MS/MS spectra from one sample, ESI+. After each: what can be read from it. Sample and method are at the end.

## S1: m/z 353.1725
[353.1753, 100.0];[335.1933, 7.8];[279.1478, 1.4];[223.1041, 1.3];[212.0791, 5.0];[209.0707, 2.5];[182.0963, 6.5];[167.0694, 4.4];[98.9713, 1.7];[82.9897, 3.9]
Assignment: Ion formula C20H26NaO4+; adduct and structure open. Another ion of the same compound would help confirm this. Eluted at 1579 s.

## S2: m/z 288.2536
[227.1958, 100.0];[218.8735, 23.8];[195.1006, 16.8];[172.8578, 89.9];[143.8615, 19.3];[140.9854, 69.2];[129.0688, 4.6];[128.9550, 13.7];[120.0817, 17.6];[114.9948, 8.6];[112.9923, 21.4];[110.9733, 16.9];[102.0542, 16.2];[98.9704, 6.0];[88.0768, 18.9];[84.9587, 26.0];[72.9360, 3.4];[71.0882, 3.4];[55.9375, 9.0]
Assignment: Tentative composition C16H34NO3+. Much of the strong signal is not assigned to this ion. Eluted at 1581 s.

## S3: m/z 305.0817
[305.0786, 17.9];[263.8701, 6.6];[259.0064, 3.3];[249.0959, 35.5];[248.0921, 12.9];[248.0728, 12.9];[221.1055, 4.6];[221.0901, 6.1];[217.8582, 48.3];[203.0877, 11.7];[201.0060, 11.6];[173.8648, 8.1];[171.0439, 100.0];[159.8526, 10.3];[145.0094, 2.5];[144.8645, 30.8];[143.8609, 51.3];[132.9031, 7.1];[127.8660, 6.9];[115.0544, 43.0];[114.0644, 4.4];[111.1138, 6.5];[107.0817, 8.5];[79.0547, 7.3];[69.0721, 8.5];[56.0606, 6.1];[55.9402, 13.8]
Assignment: Low-mass fragments fit 115.0544 C9H7+, 79.0547 C6H7+. Eluted at 1581 s.

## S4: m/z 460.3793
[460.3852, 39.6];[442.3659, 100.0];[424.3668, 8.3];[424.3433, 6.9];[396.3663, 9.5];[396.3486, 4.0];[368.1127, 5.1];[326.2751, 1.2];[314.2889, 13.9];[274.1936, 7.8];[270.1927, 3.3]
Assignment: Tentative formulas, best first: C29H50NO3+ (score 0.93, explains 46%). The first would be C29H49NO3 as [M+H]+. Eluted at 1586 s.

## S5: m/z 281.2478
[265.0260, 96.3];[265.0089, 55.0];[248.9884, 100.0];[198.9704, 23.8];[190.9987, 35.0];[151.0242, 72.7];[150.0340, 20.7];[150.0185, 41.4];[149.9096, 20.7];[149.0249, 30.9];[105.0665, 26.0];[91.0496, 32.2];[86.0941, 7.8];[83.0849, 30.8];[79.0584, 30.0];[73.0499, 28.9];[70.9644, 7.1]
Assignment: Tentative composition C18H33O2+. Another ion of the same compound would help confirm this. Much of the strong signal is not assigned to this ion. Eluted at 1586 s.

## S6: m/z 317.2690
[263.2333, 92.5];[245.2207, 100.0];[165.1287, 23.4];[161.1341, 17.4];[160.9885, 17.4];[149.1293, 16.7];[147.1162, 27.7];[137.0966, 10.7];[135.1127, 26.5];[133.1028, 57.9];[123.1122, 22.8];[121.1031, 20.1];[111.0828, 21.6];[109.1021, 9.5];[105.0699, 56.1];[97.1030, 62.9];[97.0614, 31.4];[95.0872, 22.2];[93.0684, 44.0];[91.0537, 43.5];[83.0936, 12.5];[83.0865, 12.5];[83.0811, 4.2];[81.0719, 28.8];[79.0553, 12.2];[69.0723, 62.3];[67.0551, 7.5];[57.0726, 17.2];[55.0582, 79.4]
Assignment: Tentative composition C18H37O4+. Another ion of the same compound would help confirm this. Much of the strong signal is not assigned to this ion. Eluted at 1587 s.

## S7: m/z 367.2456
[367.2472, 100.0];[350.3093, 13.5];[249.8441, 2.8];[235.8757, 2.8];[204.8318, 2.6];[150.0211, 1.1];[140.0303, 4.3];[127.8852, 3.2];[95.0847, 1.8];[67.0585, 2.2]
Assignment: Tentative composition C19H36NaO5+. Another ion of the same compound would help confirm this. Eluted at 1590 s.

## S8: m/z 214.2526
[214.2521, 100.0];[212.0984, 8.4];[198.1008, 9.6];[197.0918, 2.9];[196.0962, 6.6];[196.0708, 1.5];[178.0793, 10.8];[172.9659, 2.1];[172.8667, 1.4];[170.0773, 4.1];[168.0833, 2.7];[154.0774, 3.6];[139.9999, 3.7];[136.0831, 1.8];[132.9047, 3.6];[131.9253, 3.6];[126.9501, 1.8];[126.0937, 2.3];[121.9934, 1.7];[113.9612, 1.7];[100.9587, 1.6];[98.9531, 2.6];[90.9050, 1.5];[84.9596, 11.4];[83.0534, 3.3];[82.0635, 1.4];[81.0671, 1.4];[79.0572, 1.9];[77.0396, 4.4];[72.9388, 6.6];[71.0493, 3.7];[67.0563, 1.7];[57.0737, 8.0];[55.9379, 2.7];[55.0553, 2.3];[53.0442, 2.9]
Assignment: Tentative composition C14H32N+. Eluted at 1595 s.

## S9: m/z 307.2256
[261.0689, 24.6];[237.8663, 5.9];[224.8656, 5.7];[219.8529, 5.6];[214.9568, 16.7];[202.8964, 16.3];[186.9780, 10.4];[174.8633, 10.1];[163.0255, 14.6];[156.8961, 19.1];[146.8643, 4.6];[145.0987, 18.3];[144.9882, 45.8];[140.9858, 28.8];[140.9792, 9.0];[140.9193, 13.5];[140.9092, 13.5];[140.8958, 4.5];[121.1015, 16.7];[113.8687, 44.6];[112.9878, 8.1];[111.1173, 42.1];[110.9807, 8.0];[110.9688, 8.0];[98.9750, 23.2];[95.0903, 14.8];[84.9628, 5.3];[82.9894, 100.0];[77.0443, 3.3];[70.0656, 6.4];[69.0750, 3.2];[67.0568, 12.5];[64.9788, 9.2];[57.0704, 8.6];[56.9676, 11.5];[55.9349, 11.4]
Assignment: Low-mass fragments fit 121.1015 C9H13+, 111.1173 C8H15+, 70.0656 C4H8N+, 57.0704 C4H9+. Eluted at 1595 s.

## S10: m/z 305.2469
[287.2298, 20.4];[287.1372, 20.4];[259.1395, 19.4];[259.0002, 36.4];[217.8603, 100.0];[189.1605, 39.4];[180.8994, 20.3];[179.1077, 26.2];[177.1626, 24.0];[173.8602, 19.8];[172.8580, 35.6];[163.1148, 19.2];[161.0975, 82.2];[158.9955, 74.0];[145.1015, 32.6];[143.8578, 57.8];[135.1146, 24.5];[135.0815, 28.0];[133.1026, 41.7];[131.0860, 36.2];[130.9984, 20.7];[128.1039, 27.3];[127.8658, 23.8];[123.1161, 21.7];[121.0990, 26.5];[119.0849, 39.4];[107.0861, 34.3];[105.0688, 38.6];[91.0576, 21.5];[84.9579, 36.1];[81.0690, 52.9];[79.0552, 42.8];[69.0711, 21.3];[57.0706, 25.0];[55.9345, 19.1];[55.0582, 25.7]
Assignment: Ion formula C20H33O2+; adduct and structure open. Eluted at 1598 s.

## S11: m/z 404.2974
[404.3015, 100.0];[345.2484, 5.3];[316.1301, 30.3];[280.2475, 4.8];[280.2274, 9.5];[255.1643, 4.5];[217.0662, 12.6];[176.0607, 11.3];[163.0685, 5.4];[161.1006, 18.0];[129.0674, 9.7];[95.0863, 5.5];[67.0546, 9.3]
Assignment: Low-mass fragments fit 95.0863 C7H11+, 67.0546 C5H7+. Eluted at 1600 s.

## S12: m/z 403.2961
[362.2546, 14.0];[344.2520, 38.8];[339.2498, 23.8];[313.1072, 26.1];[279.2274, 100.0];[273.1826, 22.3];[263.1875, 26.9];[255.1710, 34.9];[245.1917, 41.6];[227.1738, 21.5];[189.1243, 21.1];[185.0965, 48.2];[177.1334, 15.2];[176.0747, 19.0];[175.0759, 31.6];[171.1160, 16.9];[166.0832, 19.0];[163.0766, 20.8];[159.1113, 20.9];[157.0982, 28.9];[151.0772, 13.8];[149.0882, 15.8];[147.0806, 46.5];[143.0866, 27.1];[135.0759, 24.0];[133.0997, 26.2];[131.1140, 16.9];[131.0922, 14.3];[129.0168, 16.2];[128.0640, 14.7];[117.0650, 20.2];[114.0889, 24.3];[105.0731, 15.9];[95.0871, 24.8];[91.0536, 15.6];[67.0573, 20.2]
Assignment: Low-mass fragments fit 143.0866 C11H11+, 117.0650 C4H9N2O2+. Eluted at 1601 s.

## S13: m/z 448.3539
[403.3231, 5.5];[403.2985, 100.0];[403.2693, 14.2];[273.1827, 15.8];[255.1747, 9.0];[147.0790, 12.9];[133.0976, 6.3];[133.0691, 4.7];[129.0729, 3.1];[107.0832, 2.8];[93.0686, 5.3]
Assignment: Tentative formulas, best first: C26H46N3O3+ (score 0.28, explains 60%). Mass differences fit C2H7N to 403.2985. Eluted at 1603 s.

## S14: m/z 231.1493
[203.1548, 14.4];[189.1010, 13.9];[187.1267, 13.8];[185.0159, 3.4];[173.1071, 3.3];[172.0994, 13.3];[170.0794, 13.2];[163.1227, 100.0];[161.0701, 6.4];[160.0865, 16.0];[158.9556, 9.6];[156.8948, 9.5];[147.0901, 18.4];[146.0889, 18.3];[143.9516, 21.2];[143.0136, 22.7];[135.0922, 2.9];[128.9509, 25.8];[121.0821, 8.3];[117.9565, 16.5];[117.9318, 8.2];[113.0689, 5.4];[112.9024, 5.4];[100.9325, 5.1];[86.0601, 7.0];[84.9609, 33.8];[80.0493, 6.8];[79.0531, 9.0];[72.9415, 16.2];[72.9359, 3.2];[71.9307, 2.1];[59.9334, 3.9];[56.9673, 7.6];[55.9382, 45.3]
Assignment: Mass differences fit CO to 203.1548. Low-mass fragments fit 163.1227 C10H15N2+, 86.0601 C4H8NO+, 80.0493 C5H6N+. Eluted at 1604 s.

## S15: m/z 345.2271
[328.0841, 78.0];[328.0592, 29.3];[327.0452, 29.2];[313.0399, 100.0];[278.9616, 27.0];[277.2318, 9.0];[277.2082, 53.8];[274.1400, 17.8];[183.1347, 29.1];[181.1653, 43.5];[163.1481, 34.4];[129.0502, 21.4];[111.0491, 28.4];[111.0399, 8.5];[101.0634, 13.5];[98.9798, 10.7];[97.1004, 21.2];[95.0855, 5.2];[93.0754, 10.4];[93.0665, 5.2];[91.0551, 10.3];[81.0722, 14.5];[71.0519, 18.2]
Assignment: Low-mass fragments fit 163.1481 C12H19+, 97.1004 C7H13+, 95.0855 C7H11+, 91.0551 C7H7+. Eluted at 1605 s.

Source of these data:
Source given for the study: vinegar
Instrument: Agilent 5977B,  TripleTOF5600
Material: commercial vinegar
Project: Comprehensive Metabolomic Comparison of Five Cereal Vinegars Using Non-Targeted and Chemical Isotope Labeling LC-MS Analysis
